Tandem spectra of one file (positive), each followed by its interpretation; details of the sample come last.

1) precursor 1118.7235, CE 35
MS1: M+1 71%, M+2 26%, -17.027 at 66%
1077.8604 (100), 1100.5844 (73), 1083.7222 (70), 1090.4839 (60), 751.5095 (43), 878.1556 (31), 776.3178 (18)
Ion formula probably C60H96N9O11+. This ion alone may not settle the call. Some main peaks are unassigned, so the spectrum may be mixed. Retention time: 26.1 min.

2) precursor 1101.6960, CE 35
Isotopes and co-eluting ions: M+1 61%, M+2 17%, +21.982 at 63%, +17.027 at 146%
665.2366 (100, C30H33N8O10+), 1083.5977 (26), 647.2511 (25), 1043.5188 (19), 485.2794 (14), 607.2751 (9), 891.3622 (7), 486.2505 (6), 339.2134 (6), 892.3622 (5), 504.1512 (4), 514.2710 (4), 988.5103 (3), 970.4110 (3), 391.2329 (3), 598.3932 (3), 834.2903 (3), 357.3202 (3), 745.4169 (3), 536.4023 (2), 1073.5385 (2), 632.3736 (2), 875.3378 (2), 637.2789 (2), 372.2157 (1), 730.5385 (1), 712.3549 (1), 535.2863 (1), 438.3351 (1), 367.1094 (1), 778.4126 (1), 1042.8994 (1), 833.4596 (1), 922.2972 (1)
[M+H]+ of C60H92N8O11; a weak lead is Aureobasidin A, CCC(C)C1NC(=O)C2CCCN2C(=O)C(Cc2ccccc2)N(C)C(=O)C(Cc2ccccc2)NC(=O)C(C(C)C)N(C)C(=O)C(C(C)CC)OC(=O)C(C(C)(C)O)N(C)C(=O)C(CC(C)C)NC(=O)C(C(C)C)N(C)C1=O or something close to it. A better scan would help confirm this. Retention time: 26.2 min.
Ranked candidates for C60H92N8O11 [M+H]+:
- Aureobasidin A, CCC(C)C1NC(=O)C2CCCN2C(=O)C(Cc2ccccc2)N(C)C(=O)C(Cc2ccccc2)NC(=O)C(C(C)C)N(C)C(=O)C(C(C)CC)OC(=O)C(C(C)(C)O)N(C)C(=O)C(CC(C)C)NC(=O)C(C(C)C)N(C)C1=O (0.52)
- CCC(C)C1OC(=O)C(C(C)(C)O)N(C)C(=O)C(CC(C)C)NC(=O)C(C(C)C)N(C)C(=O)C(CC(C)C)NC(=O)C2CCCN2C(=O)C(Cc2ccccc2)N(C)C(=O)C(Cc2ccccc2)NC(=O)C(C(C)C)N(C)C1=O (0.05)
- not listed (0.43)

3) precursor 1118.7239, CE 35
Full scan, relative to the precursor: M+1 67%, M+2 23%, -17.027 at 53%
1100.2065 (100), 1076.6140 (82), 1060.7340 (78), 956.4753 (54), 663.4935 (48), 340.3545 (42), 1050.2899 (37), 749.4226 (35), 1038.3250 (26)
Ion formula probably C60H96N9O11+. This ion alone may not settle the call. Some main peaks are unassigned, so the spectrum may be mixed. Retention time: 26.1 min.

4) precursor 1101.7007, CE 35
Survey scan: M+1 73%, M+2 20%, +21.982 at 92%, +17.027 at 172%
665.3437 (100), 1083.5632 (28), 647.4061 (26), 1043.4478 (19), 485.2747 (18), 607.3651 (9), 486.1933 (9), 891.3892 (8), 339.3465 (8, C20H43N4+), 504.2677 (7), 970.4364 (5), 619.2742 (4), 391.2589 (4), 988.4344 (4), 892.3094 (3), 1073.3706 (3), 514.2114 (3), 745.3690 (3), 646.8030 (3), 598.2258 (3), 632.4209 (2), 357.2636 (2), 875.4327 (2), 730.2104 (2), 637.4331 (2), 834.3733 (2), 535.5377 (2), 372.2776 (2), 859.3168 (2), 536.3243 (1), 712.4574 (1), 873.2689 (1)
[M+H]+ of C60H92N8O11; a weak lead is Aureobasidin A, CCC(C)C1NC(=O)C2CCCN2C(=O)C(Cc2ccccc2)N(C)C(=O)C(Cc2ccccc2)NC(=O)C(C(C)C)N(C)C(=O)C(C(C)CC)OC(=O)C(C(C)(C)O)N(C)C(=O)C(CC(C)C)NC(=O)C(C(C)C)N(C)C1=O or something close to it. A better scan would help confirm this. Retention time: 26.4 min.
Ranked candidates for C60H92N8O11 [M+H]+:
- Aureobasidin A, CCC(C)C1NC(=O)C2CCCN2C(=O)C(Cc2ccccc2)N(C)C(=O)C(Cc2ccccc2)NC(=O)C(C(C)C)N(C)C(=O)C(C(C)CC)OC(=O)C(C(C)(C)O)N(C)C(=O)C(CC(C)C)NC(=O)C(C(C)C)N(C)C1=O (0.52)
- CCC(C)C1OC(=O)C(C(C)(C)O)N(C)C(=O)C(CC(C)C)NC(=O)C(C(C)C)N(C)C(=O)C(CC(C)C)NC(=O)C2CCCN2C(=O)C(Cc2ccccc2)N(C)C(=O)C(Cc2ccccc2)NC(=O)C(C(C)C)N(C)C1=O (0.05)
- CCC(C)C1NC(=O)C2CCCN2C(=O)C(Cc2ccccc2)N(C)C(=O)C(Cc2ccccc2)NC(=O)C(C(C)C)N(C)C(=O)C(C(C)CC)OC(=O)C(C(O)CC)N(C)C(=O)C(CC(C)C)NC(=O)C(C(C)C)N(C)C1=O (0.04)
- not listed (0.39)

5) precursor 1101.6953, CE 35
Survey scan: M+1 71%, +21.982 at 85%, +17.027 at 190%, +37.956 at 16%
665.2798 (100, C34H41N4O10+), 1083.6406 (36), 647.3530 (31), 485.3065 (22), 1043.3982 (20), 891.3810 (10), 607.2159 (9), 486.3220 (8), 970.4279 (6), 988.4691 (6), 745.2885 (5), 339.1500 (4), 391.3254 (4), 892.3468 (4), 536.2570 (3), 372.2477 (3), 834.1188 (3), 632.1880 (3), 1073.5122 (3), 514.2413 (3), 357.2242 (2), 504.3440 (2), 598.3317 (2), 619.5062 (2), 637.5001 (2), 875.5099 (2), 873.3744 (1), 859.3873 (1), 712.4121 (1), 730.3768 (1)
[M+H]+ of C60H92N8O11; a weak lead is Aureobasidin A, CCC(C)C1NC(=O)C2CCCN2C(=O)C(Cc2ccccc2)N(C)C(=O)C(Cc2ccccc2)NC(=O)C(C(C)C)N(C)C(=O)C(C(C)CC)OC(=O)C(C(C)(C)O)N(C)C(=O)C(CC(C)C)NC(=O)C(C(C)C)N(C)C1=O or something close to it. Retention time: 26.1 min.
Ranked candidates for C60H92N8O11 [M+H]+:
- Aureobasidin A, CCC(C)C1NC(=O)C2CCCN2C(=O)C(Cc2ccccc2)N(C)C(=O)C(Cc2ccccc2)NC(=O)C(C(C)C)N(C)C(=O)C(C(C)CC)OC(=O)C(C(C)(C)O)N(C)C(=O)C(CC(C)C)NC(=O)C(C(C)C)N(C)C1=O (0.56)
- not listed (0.44)

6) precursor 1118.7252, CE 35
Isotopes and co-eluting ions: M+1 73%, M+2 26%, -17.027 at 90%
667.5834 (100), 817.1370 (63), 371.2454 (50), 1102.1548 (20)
Ion formula probably C60H96N9O11+. This ion alone may not settle the call. Retention time: 26.4 min.

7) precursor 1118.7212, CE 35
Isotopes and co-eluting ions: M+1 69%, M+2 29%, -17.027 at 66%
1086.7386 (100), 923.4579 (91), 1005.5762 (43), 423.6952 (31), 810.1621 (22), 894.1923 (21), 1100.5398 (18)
Ion formula probably C60H96N9O11+. This ion alone may not settle the call. Some main peaks are unassigned, so the spectrum may be mixed. Retention time: 26.3 min.

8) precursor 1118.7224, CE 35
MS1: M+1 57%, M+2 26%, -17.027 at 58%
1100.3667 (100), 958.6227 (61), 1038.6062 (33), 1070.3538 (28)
Ion formula probably C60H96N9O11+. This ion alone may not settle the call. Some main peaks are unassigned, so the spectrum may be mixed. Retention time: 26.4 min.

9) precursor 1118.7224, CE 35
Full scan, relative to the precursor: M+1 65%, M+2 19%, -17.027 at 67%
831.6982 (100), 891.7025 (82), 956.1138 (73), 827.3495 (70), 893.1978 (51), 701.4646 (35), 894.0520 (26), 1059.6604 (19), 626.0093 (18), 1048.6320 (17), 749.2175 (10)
Ion formula probably C60H96N9O11+. This ion alone may not settle the call. Some main peaks are unassigned, so the spectrum may be mixed. Retention time: 26.3 min.

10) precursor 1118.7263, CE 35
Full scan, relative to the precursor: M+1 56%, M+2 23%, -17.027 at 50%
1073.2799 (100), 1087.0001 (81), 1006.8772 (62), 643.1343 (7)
Ion formula probably C60H96N9O11+. This ion alone may not settle the call. Some main peaks are unassigned, so the spectrum may be mixed. Retention time: 26.2 min.

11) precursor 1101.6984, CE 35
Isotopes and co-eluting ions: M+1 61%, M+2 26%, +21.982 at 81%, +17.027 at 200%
665.3453 (100), 1083.5784 (38), 647.2925 (29), 485.2905 (19), 1043.3478 (19), 607.2998 (10), 891.4969 (9, C46H67N8O10+), 486.2856 (7), 970.5408 (7), 339.2869 (5), 892.3582 (5), 988.4543 (5), 504.2537 (4), 745.3351 (4), 536.3510 (3), 598.4304 (3), 1073.4606 (3), 391.3483 (3), 357.2207 (2), 514.3735 (2), 875.2960 (2), 632.4084 (2), 372.0933 (2), 712.4208 (2), 859.4380 (2), 619.3381 (2), 833.4586 (2), 873.4335 (2), 637.3124 (1), 834.2952 (1), 874.2980 (1), 616.1816 (1), 778.2957 (1)
[M+H]+ of C60H92N8O11; a weak lead is Aureobasidin A, CCC(C)C1NC(=O)C2CCCN2C(=O)C(Cc2ccccc2)N(C)C(=O)C(Cc2ccccc2)NC(=O)C(C(C)C)N(C)C(=O)C(C(C)CC)OC(=O)C(C(C)(C)O)N(C)C(=O)C(CC(C)C)NC(=O)C(C(C)C)N(C)C1=O or something close to it. Likely class: Peptidomimetics. A better scan would help confirm this. Retention time: 26.2 min.
Ranked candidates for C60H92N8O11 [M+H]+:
- Aureobasidin A, CCC(C)C1NC(=O)C2CCCN2C(=O)C(Cc2ccccc2)N(C)C(=O)C(Cc2ccccc2)NC(=O)C(C(C)C)N(C)C(=O)C(C(C)CC)OC(=O)C(C(C)(C)O)N(C)C(=O)C(CC(C)C)NC(=O)C(C(C)C)N(C)C1=O (0.52)
- CCC(C)C1OC(=O)C(C(C)(C)O)N(C)C(=O)C(CC(C)C)NC(=O)C(C(C)C)N(C)C(=O)C(CC(C)C)NC(=O)C2CCCN2C(=O)C(Cc2ccccc2)N(C)C(=O)C(Cc2ccccc2)NC(=O)C(C(C)C)N(C)C1=O (0.09)
- CCC(C)C1NC(=O)C2CCCN2C(=O)C(Cc2ccccc2)N(C)C(=O)C(Cc2ccccc2)NC(=O)C(C(C)C)N(C)C(=O)C(C(C)CC)OC(=O)C(C(O)CC)N(C)C(=O)C(CC(C)C)NC(=O)C(C(C)C)N(C)C1=O (0.05)
- CCC(C)C1N=C(O)C2CCCN2C(=O)C(C(O)c2ccccc2)N(C)C(=O)C(Cc2ccccc2)N=C(O)C(C(C)C)N(C)C(=O)C(C(C)CC)OC(=O)C(C(C)C)N(C)C(=O)C(CC(C)C)N=C(O)C(C(C)C)N(C)C1=O (0.03)
- CCC(C)C1NC(=O)C2CCCN2C(=O)C(Cc2ccccc2)N(C)C(=O)C(Cc2ccccc2)NC(=O)C(C(C)C)N(C)C(=O)C(C(C)CC)OC(=O)C(C(C)(C)O)N(C)C(=O)C(C(C)CC)NC(=O)C(C(C)C)N(C)C1=O (0.03)
- not listed (0.28)

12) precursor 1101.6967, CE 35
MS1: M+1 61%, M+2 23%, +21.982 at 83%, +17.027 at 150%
665.2407 (100, C33H37N4O11+), 647.2213 (28), 1083.4541 (27), 1043.4022 (19), 485.3113 (15), 607.2290 (10), 892.4065 (8), 891.3571 (7), 486.2845 (6), 339.1672 (5), 391.2504 (5), 970.4896 (4), 514.2849 (4), 988.4725 (3), 356.9335 (3), 504.1190 (3), 1073.5679 (3), 712.3263 (2), 637.3615 (2), 632.4666 (2), 536.2953 (2), 875.3010 (2), 631.8367 (2), 372.0617 (2), 833.7347 (2), 598.3639 (2), 619.4762 (1), 745.3340 (1), 859.3896 (1), 873.9490 (1), 873.2943 (1)
[M+H]+ of C60H92N8O11; a weak lead is Aureobasidin A, CCC(C)C1NC(=O)C2CCCN2C(=O)C(Cc2ccccc2)N(C)C(=O)C(Cc2ccccc2)NC(=O)C(C(C)C)N(C)C(=O)C(C(C)CC)OC(=O)C(C(C)(C)O)N(C)C(=O)C(CC(C)C)NC(=O)C(C(C)C)N(C)C1=O or something close to it. Retention time: 26.3 min.
Ranked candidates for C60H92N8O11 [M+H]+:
- Aureobasidin A, CCC(C)C1NC(=O)C2CCCN2C(=O)C(Cc2ccccc2)N(C)C(=O)C(Cc2ccccc2)NC(=O)C(C(C)C)N(C)C(=O)C(C(C)CC)OC(=O)C(C(C)(C)O)N(C)C(=O)C(CC(C)C)NC(=O)C(C(C)C)N(C)C1=O (0.56)
- not listed (0.44)

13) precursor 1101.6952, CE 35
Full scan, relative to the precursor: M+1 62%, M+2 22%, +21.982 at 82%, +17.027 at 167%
665.2291 (100, C30H33N8O10+), 1083.4983 (28), 647.3224 (25), 485.2495 (17), 1043.3820 (15), 891.3663 (8), 607.2728 (8), 486.2310 (7), 892.3162 (5), 988.4005 (5), 339.2159 (5), 970.5000 (5), 745.3026 (4, C39H45N4O11+), 632.2774 (4), 504.1133 (3), 391.2341 (3), 514.3098 (2), 1073.3003 (2), 372.1856 (2), 834.3163 (2), 536.3585 (2), 598.1974 (2), 859.4965 (2), 637.3290 (1), 833.2164 (1), 619.4021 (1), 730.2741 (1), 357.2949 (1), 778.3041 (1)
[M+H]+ of C60H92N8O11; a weak lead is Aureobasidin A, CCC(C)C1NC(=O)C2CCCN2C(=O)C(Cc2ccccc2)N(C)C(=O)C(Cc2ccccc2)NC(=O)C(C(C)C)N(C)C(=O)C(C(C)CC)OC(=O)C(C(C)(C)O)N(C)C(=O)C(CC(C)C)NC(=O)C(C(C)C)N(C)C1=O or something close to it. Likely class: Peptidomimetics. A better scan would help confirm this. Retention time: 26.2 min.
Ranked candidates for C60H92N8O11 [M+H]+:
- Aureobasidin A, CCC(C)C1NC(=O)C2CCCN2C(=O)C(Cc2ccccc2)N(C)C(=O)C(Cc2ccccc2)NC(=O)C(C(C)C)N(C)C(=O)C(C(C)CC)OC(=O)C(C(C)(C)O)N(C)C(=O)C(CC(C)C)NC(=O)C(C(C)C)N(C)C1=O (0.52)
- CCC(C)C1OC(=O)C(C(C)(C)O)N(C)C(=O)C(CC(C)C)NC(=O)C(C(C)C)N(C)C(=O)C(CC(C)C)NC(=O)C2CCCN2C(=O)C(Cc2ccccc2)N(C)C(=O)C(Cc2ccccc2)NC(=O)C(C(C)C)N(C)C1=O (0.09)
- CCC(C)C1NC(=O)C2CCCN2C(=O)C(Cc2ccccc2)N(C)C(=O)C(Cc2ccccc2)NC(=O)C(C(C)C)N(C)C(=O)C(C(C)CC)OC(=O)C(C(O)CC)N(C)C(=O)C(CC(C)C)NC(=O)C(C(C)C)N(C)C1=O (0.05)
- CCC(C)C1N=C(O)C2CCCN2C(=O)C(C(O)c2ccccc2)N(C)C(=O)C(Cc2ccccc2)N=C(O)C(C(C)C)N(C)C(=O)C(C(C)CC)OC(=O)C(C(C)C)N(C)C(=O)C(CC(C)C)N=C(O)C(C(C)C)N(C)C1=O (0.03)
- CCC(C)C1NC(=O)C2CCCN2C(=O)C(Cc2ccccc2)N(C)C(=O)C(Cc2ccccc2)NC(=O)C(C(C)C)N(C)C(=O)C(C(C)CC)OC(=O)C(C(C)(C)O)N(C)C(=O)C(C(C)CC)NC(=O)C(C(C)C)N(C)C1=O (0.03)
- not listed (0.28)

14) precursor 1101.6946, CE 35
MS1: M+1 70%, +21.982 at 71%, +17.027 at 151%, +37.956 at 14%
665.2289 (100, C30H33N8O10+), 647.3115 (35), 1083.5596 (31), 485.2987 (21), 1043.3835 (20), 607.3560 (9), 891.3461 (8), 892.3844 (7), 486.3376 (7), 970.4398 (6), 988.4275 (6), 504.1941 (4), 339.1662 (4), 598.3835 (4), 834.4313 (4), 1073.4053 (3), 632.3926 (3), 514.2502 (3), 873.4717 (3), 391.1830 (2), 730.3668 (2), 637.3599 (2), 745.3485 (2), 875.4744 (2), 372.1888 (2), 619.0786 (2), 535.8934 (2), 357.2182 (2), 859.4869 (2), 874.3871 (1), 579.1687 (1), 617.3787 (1)
[M+H]+ of C60H92N8O11; a weak lead is Aureobasidin A, CCC(C)C1NC(=O)C2CCCN2C(=O)C(Cc2ccccc2)N(C)C(=O)C(Cc2ccccc2)NC(=O)C(C(C)C)N(C)C(=O)C(C(C)CC)OC(=O)C(C(C)(C)O)N(C)C(=O)C(CC(C)C)NC(=O)C(C(C)C)N(C)C1=O or something close to it. Likely class: Peptidomimetics. A better scan would help confirm this. Retention time: 26.1 min.
Ranked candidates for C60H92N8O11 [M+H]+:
- Aureobasidin A, CCC(C)C1NC(=O)C2CCCN2C(=O)C(Cc2ccccc2)N(C)C(=O)C(Cc2ccccc2)NC(=O)C(C(C)C)N(C)C(=O)C(C(C)CC)OC(=O)C(C(C)(C)O)N(C)C(=O)C(CC(C)C)NC(=O)C(C(C)C)N(C)C1=O (0.52)
- CCC(C)C1OC(=O)C(C(C)(C)O)N(C)C(=O)C(CC(C)C)NC(=O)C(C(C)C)N(C)C(=O)C(CC(C)C)NC(=O)C2CCCN2C(=O)C(Cc2ccccc2)N(C)C(=O)C(Cc2ccccc2)NC(=O)C(C(C)C)N(C)C1=O (0.09)
- CCC(C)C1NC(=O)C2CCCN2C(=O)C(Cc2ccccc2)N(C)C(=O)C(Cc2ccccc2)NC(=O)C(C(C)C)N(C)C(=O)C(C(C)CC)OC(=O)C(C(O)CC)N(C)C(=O)C(CC(C)C)NC(=O)C(C(C)C)N(C)C1=O (0.05)
- CCC(C)C1N=C(O)C2CCCN2C(=O)C(C(O)c2ccccc2)N(C)C(=O)C(Cc2ccccc2)N=C(O)C(C(C)C)N(C)C(=O)C(C(C)CC)OC(=O)C(C(C)C)N(C)C(=O)C(CC(C)C)N=C(O)C(C(C)C)N(C)C1=O (0.03)
- CCC(C)C1NC(=O)C2CCCN2C(=O)C(Cc2ccccc2)N(C)C(=O)C(Cc2ccccc2)NC(=O)C(C(C)C)N(C)C(=O)C(C(C)CC)OC(=O)C(C(C)(C)O)N(C)C(=O)C(C(C)CC)NC(=O)C(C(C)C)N(C)C1=O (0.03)
- not listed (0.28)

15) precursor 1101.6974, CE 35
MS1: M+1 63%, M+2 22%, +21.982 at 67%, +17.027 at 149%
665.2777 (100, C34H41N4O10+), 647.2587 (25), 1083.4990 (25), 1043.4084 (16), 485.2574 (14), 486.3511 (8), 891.3083 (7), 892.4415 (6), 988.5646 (5), 607.4485 (5), 504.3642 (4), 970.4185 (4), 514.3849 (3), 632.2663 (3), 391.2004 (3), 834.3945 (3), 745.3406 (3), 1073.3680 (3), 536.3557 (2), 372.1920 (2), 833.4917 (2), 357.2002 (2), 619.3132 (2), 598.4514 (2), 637.5370 (1), 778.3364 (1), 873.4985 (1), 456.1349 (1), 859.3214 (1), 730.3889 (1), 746.3825 (1), 338.7737 (1), 922.3331 (1)
[M+H]+ of C60H92N8O11; a weak lead is Aureobasidin A, CCC(C)C1NC(=O)C2CCCN2C(=O)C(Cc2ccccc2)N(C)C(=O)C(Cc2ccccc2)NC(=O)C(C(C)C)N(C)C(=O)C(C(C)CC)OC(=O)C(C(C)(C)O)N(C)C(=O)C(CC(C)C)NC(=O)C(C(C)C)N(C)C1=O or something close to it. A better scan would help confirm this. Retention time: 26.4 min.
Ranked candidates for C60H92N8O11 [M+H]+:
- Aureobasidin A, CCC(C)C1NC(=O)C2CCCN2C(=O)C(Cc2ccccc2)N(C)C(=O)C(Cc2ccccc2)NC(=O)C(C(C)C)N(C)C(=O)C(C(C)CC)OC(=O)C(C(C)(C)O)N(C)C(=O)C(CC(C)C)NC(=O)C(C(C)C)N(C)C1=O (0.52)
- CCC(C)C1OC(=O)C(C(C)(C)O)N(C)C(=O)C(CC(C)C)NC(=O)C(C(C)C)N(C)C(=O)C(CC(C)C)NC(=O)C2CCCN2C(=O)C(Cc2ccccc2)N(C)C(=O)C(Cc2ccccc2)NC(=O)C(C(C)C)N(C)C1=O (0.05)
- not listed (0.43)

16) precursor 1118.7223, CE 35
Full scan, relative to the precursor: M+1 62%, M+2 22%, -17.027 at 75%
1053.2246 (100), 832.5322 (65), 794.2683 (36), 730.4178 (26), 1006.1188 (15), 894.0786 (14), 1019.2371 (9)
Ion formula probably C60H96N9O11+. This ion alone may not settle the call. Some main peaks are unassigned, so the spectrum may be mixed. Retention time: 26.3 min.

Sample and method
Species named by the depositors: Brassica oleracea var. capitata
Instrument: LTQ-FT (Thermo Fisher Scientific)
This injection: organism: Brassica oleracea var. capitata; tissue: leaf; cultivar: Satsuki Jouou
Dataset: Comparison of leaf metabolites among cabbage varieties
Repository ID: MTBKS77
